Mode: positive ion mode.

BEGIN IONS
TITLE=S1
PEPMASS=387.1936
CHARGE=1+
175.0158 12
231.0784 7
275.0684 9
331.1311 100 C18H15N6O+ loss of C4H8
387.1939 11 precursor
END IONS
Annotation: Tentative composition C22H23N6O+. Possibly formed in the source. RT 274 s.

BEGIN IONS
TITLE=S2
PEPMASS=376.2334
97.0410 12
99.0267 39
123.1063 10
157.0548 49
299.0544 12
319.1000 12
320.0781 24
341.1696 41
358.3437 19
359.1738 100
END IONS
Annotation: Tentative composition C18H34NO7+. A better scan would help confirm this. Much of the strong signal is not assigned to this ion. RT 308 s.

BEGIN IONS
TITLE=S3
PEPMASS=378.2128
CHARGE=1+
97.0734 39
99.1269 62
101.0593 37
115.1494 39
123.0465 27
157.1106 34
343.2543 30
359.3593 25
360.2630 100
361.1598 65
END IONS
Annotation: Tentative composition C17H32NO8+. A better scan would help confirm this. Much of the strong signal is not assigned to this ion. RT 319 s.

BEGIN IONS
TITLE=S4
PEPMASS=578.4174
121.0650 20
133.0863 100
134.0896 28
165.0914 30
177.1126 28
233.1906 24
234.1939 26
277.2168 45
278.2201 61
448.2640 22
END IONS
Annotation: C30H58NO9+; most likely C30H54O9 as [M+NH4]+. No structure assigned. What was isolated is the M+2 isotope of that ion. RT 352 s.

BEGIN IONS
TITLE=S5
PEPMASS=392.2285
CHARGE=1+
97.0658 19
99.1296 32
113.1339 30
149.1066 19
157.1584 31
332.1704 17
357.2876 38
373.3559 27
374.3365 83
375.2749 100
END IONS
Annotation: Tentative composition C18H34NO8+. A better scan would help confirm this. Much of the strong signal is not assigned to this ion. RT 317 s.

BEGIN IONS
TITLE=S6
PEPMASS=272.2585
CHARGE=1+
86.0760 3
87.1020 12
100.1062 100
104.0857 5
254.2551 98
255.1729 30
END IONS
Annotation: Ion formula C16H34NO2+; adduct and structure open. Much of the strong signal is not assigned to this ion. RT 331 s.

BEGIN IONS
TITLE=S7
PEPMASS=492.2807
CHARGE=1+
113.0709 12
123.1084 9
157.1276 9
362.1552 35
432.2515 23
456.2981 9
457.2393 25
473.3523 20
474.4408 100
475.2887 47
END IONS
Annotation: Ion formula C23H42NO10+; adduct and structure open. A better scan would help confirm this. Much of the strong signal is not assigned to this ion. RT 306 s.

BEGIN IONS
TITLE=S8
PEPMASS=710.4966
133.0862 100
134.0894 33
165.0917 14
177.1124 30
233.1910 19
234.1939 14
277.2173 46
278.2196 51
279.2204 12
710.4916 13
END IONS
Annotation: C36H70NO12+; most likely C36H66O12 as [M+NH4]+. No structure assigned. What was isolated is the M+2 isotope of that ion. RT 341 s.

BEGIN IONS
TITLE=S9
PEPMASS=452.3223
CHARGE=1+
107.0704 10 C4H11O3+
145.1227 66 C8H17O2+
155.0707 63 C8H11O3+
157.0863 20 C8H13O3+
163.1334 100 C8H19O3+
173.0812 12 C8H13O4+
217.1076 36 C10H17O5+
255.1599 31
261.1338 13
317.1965 52
END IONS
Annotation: Likely Bis[2-(2-butoxyethoxy)ethyl] hexandioate, CCCCOCCOCCOC(=O)CCCCC(=O)OCCOCCOCCCC (C22H42O8, [M+NH4]+). RT 298 s.
Ranked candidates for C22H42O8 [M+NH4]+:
  Bis[2-(2-butoxyethoxy)ethyl] hexandioate, CCCCOCCOCCOC(=O)CCCCC(=O)OCCOCCOCCCC, p=72%
  bis[2-[2-(2-methylpropoxy)ethoxy]ethyl] hexanedioate, CC(C)COCCOCCOC(=O)CCCCC(=O)OCCOCCOCC(C)C, p=7%
  bis[2-(2-butoxyethoxy)ethyl] 3-methylpentanedioate, CCCCOCCOCCOC(=O)CC(C)CC(=O)OCCOCCOCCCC, p=3%
  none of these, p=18%

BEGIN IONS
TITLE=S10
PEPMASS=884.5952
121.0649 11 C8H9O+
131.0705 14 C6H11O3+
133.0862 100 C6H13O3+
147.0807 13 C10H11O+
165.0913 15 C10H13O2+
175.0969 11 C8H15O4+
177.1124 32 C8H17O4+
233.1904 44 C16H25O+
259.2061 11 C18H27O+
277.2167 80 C18H29O2+
END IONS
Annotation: C44H86NO16+; most likely C44H82O16 as [M+NH4]+. No structure assigned. RT 322 s.
Ranked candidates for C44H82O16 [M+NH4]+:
  CC(C)(C)CC(C)(C)c1ccc(OCCOCCOCCOCCOCCOCCOCCOCCOCCOCCOCCOCCOCCOCCOCCO)cc1, p=42%
  CCCCCCCCc1ccc(OCCOCCOCCOCCOCCOCCOCCOCCOCCOCCOCCOCCOCCOCCOCCO)cc1, p=12%
  none of these, p=46%

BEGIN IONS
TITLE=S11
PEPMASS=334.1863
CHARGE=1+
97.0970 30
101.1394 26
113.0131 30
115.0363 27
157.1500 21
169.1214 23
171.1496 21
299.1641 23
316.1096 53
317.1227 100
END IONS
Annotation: Ion formula C15H28NO7+; adduct and structure open. A better scan would help confirm this. Much of the strong signal is not assigned to this ion. RT 330 s.

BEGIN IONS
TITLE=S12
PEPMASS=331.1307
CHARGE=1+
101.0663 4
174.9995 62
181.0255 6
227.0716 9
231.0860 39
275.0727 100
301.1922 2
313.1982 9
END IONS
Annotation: Tentative composition C18H15N6O+. Possibly formed in the source. Much of the strong signal is not assigned to this ion. RT 279 s.

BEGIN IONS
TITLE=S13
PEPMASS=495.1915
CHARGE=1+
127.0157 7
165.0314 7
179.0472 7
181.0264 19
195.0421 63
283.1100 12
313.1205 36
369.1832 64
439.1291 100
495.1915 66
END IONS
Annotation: Formula candidates: C21H37O9P2+ (100% of fragment height). If right, neutral C21H36O9P2, [M+H]+. Assuming C21H37O9P2+: assigned ions: 439.1291 C17H29O9P2+, 369.1832 C19H30O5P+, 313.1205 C15H22O5P+, 283.1100 C14H20O4P+, 195.0421 C6H12O5P+, 181.0264 C5H10O5P+, 179.0472 C6H12O4P+, 165.0314 C5H10O4P+, 127.0157 C2H8O4P+. Precursor loses C4H8 to 439.1291. RT 272 s.

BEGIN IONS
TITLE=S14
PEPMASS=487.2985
319.1098 11 C17H20O4P+
375.1725 100 C21H28O4P+
431.2352 25 C25H36O4P+ loss of C4H8
END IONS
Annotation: Tentatively CC(C)(C)c1cc2c(c(C(C)(C)C)c1)OP(=O)(O)Oc1c(cc(C(C)(C)C)cc1C(C)(C)C)C2 (C29H43O4P, [M+H]+). Likely class: Organic phosphoric acids and derivatives. RT 309 s.
Ranked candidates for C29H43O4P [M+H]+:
  CC(C)(C)c1cc2c(c(C(C)(C)C)c1)OP(=O)(O)Oc1c(cc(C(C)(C)C)cc1C(C)(C)C)C2, p=52%
  CC(C)(C)c1ccc2c(C(C)(C)C)c1Cc1c(C(C)(C)C)ccc(c1C(C)(C)C)OP(=O)(O)O2, p=4%
  COP1(=O)Oc2c(cc(C(C)(C)C)cc2C(C)(C)C)-c2cc(C(C)(C)C)cc(C(C)(C)C)c2O1, p=4%
  CC(C)(C)c1cc2c(c(C(C)(C)C)c1)Cc1c(cc(C(C)(C)C)cc1C(C)(C)C)OP(=O)(O)O2, p=4%
  none of these, p=36%

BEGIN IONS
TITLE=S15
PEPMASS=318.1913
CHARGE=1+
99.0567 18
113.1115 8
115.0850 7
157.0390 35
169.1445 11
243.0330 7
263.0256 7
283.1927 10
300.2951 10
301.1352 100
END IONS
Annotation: Ion formula C15H28NO6+; adduct and structure open. A better scan would help confirm this. Much of the strong signal is not assigned to this ion. RT 327 s.

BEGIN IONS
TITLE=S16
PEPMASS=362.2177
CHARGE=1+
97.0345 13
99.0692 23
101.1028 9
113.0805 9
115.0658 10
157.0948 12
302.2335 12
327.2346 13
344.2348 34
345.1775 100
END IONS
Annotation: Ion formula C17H32NO7+; adduct and structure open. A better scan would help confirm this. RT 303 s.

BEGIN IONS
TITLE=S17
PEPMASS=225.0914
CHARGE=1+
105.0336 6 C7H5O+
165.0704 24 C13H9+ loss of C2H4O2
197.0966 100 C14H13O+ loss of CO
225.0917 60 precursor
END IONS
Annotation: Tentatively methyl 2-hydroxy-2,2-diphenylacetate, COC(=O)C(O)(c1ccccc1)c1ccccc1 (C15H14O3, [M+H-H2O]+). RT 263 s.
Ranked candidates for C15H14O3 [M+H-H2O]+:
  methyl 2-hydroxy-2,2-diphenylacetate, COC(=O)C(O)(c1ccccc1)c1ccccc1, p=69%
  none of these, p=31%

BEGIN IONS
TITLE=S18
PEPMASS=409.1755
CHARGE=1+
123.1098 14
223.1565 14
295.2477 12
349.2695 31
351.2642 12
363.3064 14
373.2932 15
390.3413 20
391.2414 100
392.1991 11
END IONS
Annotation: Tentative composition C23H25N2O5+. A better scan would help confirm this. RT 285 s.

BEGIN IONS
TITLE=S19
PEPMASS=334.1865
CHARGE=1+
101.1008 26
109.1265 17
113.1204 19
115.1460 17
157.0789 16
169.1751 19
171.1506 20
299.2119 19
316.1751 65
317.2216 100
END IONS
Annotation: Ion formula C15H28NO7+; adduct and structure open. A better scan would help confirm this. Much of the strong signal is not assigned to this ion. RT 296 s.

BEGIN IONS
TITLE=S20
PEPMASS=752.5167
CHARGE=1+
121.0650 21 C8H9O+
131.0706 10 C6H11O3+
133.0862 100 C6H13O3+
147.0808 18 C10H11O+
149.0964 8 C10H13O+
165.0914 22 C10H13O2+
177.1125 24 C8H17O4+
233.1905 63 C16H25O+
259.2061 9 C18H27O+
277.2168 91 C18H29O2+
END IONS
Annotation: Tentatively CC(C)(C)CC(C)(C)c1ccc(OCCOCCOCCOCCOCCOCCOCCOCCOCCOCCOCCOCCO)cc1 or a related isomer (C38H70O13, [M+NH4]+). RT 331 s.
Ranked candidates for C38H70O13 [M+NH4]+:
  CC(C)(C)CC(C)(C)c1ccc(OCCOCCOCCOCCOCCOCCOCCOCCOCCOCCOCCOCCO)cc1, p=42%
  CCCCCCCCc1ccc(OCCOCCOCCOCCOCCOCCOCCOCCOCCOCCOCCOCCO)cc1, p=17%
  none of these, p=41%

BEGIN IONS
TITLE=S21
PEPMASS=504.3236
97.0646 27 C6H9O+
99.0441 31
113.0598 26
115.0754 17
123.0805 23 C8H11O+
133.0861 15
169.0860 16
375.1726 100 C21H28O4P+
431.2359 92 C25H36O4P+ loss of C4H11N
487.2962 47 C29H44O4P+ loss of NH3
END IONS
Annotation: Tentatively CC(C)(C)c1cc2c(c(C(C)(C)C)c1)OP(=O)(O)Oc1c(cc(C(C)(C)C)cc1C(C)(C)C)C2 (C29H43O4P, [M+NH4]+). A better scan would help confirm this. RT 311 s.
Ranked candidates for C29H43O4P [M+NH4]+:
  CC(C)(C)c1cc2c(c(C(C)(C)C)c1)OP(=O)(O)Oc1c(cc(C(C)(C)C)cc1C(C)(C)C)C2, p=57%
  none of these, p=43%

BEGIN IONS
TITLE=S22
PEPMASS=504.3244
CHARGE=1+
165.0910 2
319.1098 7 C17H20O4P+
375.1724 100 C21H28O4P+
431.2352 66 C25H36O4P+ loss of C4H11N
487.2977 19 C29H44O4P+ loss of NH3
END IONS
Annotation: Tentative composition C29H47NO4P+. RT 350 s.
Ranked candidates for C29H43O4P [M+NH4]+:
  CC(C)(C)c1cc2c(c(C(C)(C)C)c1)OP(=O)(O)Oc1c(cc(C(C)(C)C)cc1C(C)(C)C)C2, p=47%
  none of these, p=53%

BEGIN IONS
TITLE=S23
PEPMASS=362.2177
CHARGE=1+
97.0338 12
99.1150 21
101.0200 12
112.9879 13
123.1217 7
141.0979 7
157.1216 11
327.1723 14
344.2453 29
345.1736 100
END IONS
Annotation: Ion formula C17H32NO7+; adduct and structure open. A better scan would help confirm this. Much of the strong signal is not assigned to this ion. RT 271 s.

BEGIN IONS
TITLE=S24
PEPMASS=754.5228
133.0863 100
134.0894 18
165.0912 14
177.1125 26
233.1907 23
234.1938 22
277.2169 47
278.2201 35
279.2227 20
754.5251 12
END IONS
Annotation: C38H74NO13+; most likely C38H70O13 as [M+NH4]+. No structure assigned. What was isolated is the M+2 isotope of that ion. RT 336 s.

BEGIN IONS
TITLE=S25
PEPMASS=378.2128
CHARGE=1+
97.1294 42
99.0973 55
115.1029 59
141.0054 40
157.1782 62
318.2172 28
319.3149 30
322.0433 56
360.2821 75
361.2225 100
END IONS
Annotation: Tentative composition C17H32NO8+. A better scan would help confirm this. Much of the strong signal is not assigned to this ion. RT 266 s.

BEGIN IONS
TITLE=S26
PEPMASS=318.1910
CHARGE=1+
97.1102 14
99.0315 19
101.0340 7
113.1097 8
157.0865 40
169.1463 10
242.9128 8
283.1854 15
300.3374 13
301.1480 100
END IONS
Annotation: Ion formula C15H28NO6+; adduct and structure open. A better scan would help confirm this. Much of the strong signal is not assigned to this ion. RT 288 s.

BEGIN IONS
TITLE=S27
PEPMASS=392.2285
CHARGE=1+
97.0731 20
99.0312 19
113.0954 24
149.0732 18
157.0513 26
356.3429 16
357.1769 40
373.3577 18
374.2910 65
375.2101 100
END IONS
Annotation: Tentative composition C18H34NO8+. A better scan would help confirm this. Much of the strong signal is not assigned to this ion. RT 290 s.

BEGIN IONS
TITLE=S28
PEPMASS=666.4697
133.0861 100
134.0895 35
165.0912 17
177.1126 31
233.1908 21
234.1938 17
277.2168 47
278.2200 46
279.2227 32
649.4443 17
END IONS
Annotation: C34H66NO11+; most likely C34H62O11 as [M+NH4]+. No structure assigned. What was isolated is the M+2 isotope of that ion. RT 345 s.

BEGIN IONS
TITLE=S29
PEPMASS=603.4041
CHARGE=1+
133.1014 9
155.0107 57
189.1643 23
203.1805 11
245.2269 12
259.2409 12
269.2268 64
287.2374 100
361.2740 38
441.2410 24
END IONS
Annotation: By mass alone: 133.1014 C10H13+. RT 324 s.

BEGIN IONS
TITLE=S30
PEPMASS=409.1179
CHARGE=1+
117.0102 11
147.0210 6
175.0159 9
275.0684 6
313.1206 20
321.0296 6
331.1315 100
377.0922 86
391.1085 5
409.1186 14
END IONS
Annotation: Reads as metal adduct ion. RT 261 s.

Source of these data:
Species: Homo sapiens
Mass spectrometer: LTQ Velos ETD
Run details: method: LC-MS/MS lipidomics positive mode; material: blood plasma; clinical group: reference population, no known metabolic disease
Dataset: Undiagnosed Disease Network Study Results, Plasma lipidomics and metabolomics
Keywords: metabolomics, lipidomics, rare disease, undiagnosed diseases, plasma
